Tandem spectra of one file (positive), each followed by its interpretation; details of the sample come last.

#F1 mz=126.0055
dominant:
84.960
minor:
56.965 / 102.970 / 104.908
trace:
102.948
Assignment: Reads as inorganic or metal-containing ion. tR 24.4 min.

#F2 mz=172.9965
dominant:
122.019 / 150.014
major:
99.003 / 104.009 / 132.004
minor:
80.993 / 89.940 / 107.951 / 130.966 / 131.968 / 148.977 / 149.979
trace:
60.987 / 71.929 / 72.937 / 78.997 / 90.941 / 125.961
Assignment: Reads as inorganic or metal-containing ion. A better scan would help confirm this. tR 24.4 min.

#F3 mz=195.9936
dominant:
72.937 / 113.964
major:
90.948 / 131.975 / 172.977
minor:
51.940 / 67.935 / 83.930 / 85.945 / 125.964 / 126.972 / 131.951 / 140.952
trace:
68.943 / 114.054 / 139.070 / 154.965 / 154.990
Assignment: Reads as inorganic or metal-containing ion. tR 24.4 min.

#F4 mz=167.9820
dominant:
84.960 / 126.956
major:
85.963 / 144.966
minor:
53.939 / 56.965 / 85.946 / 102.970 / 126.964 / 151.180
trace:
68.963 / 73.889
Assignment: Reads as inorganic or metal-containing ion. tR 24.4 min.

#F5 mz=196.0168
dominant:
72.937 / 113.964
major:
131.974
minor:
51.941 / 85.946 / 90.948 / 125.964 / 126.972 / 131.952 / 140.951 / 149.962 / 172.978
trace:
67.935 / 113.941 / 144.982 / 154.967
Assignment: Reads as inorganic or metal-containing ion. tR 24.4 min.

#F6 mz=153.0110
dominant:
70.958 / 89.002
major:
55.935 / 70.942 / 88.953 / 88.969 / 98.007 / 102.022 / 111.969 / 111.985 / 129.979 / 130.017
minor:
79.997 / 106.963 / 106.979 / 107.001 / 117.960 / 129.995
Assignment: Reads as inorganic or metal-containing ion. tR 24.4 min.

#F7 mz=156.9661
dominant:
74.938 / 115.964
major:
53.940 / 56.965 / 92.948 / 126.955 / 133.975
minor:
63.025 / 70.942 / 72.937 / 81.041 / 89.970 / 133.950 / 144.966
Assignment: Reads as inorganic or metal-containing ion. tR 24.4 min.

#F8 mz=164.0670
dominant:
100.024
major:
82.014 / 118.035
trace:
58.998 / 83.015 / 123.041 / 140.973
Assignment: Likely magnesium adduct ion: MgC6H10N3O+. tR 24.4 min.

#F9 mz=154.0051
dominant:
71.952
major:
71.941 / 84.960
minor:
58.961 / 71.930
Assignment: Reads as inorganic or metal-containing ion. tR 24.4 min.

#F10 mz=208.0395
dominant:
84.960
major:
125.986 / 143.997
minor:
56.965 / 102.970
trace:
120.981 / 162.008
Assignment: Likely calcium adduct ion: CaC7H10N3O2+. tR 24.4 min.

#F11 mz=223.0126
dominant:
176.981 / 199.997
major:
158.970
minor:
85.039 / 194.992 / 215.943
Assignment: Reads as metal adduct ion. tR 24.5 min.

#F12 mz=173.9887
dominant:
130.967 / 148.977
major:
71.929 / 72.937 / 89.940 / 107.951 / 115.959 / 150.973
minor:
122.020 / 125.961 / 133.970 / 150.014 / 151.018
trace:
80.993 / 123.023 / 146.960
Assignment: Reads as inorganic or metal-containing ion. tR 24.5 min.

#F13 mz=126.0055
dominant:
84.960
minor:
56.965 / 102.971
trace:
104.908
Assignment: Reads as inorganic or metal-containing ion. tR 24.5 min.

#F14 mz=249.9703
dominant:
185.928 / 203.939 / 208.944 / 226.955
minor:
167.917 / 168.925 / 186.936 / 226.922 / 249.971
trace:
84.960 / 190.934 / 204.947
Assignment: Reads as inorganic or metal-containing ion. tR 24.5 min.

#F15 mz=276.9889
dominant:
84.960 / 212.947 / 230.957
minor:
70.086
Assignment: Reads as inorganic or metal-containing ion. tR 24.5 min.

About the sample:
Organism or sample type: Camellia sinensis
Acquired on: Thermo Q-Exactive Focus
Time: 1 years storage
Factory: Anhui Huangshan Juhuite Tea Co. Ltd
Material: dark tea leaves
Treatment: Keemum an tea
Title: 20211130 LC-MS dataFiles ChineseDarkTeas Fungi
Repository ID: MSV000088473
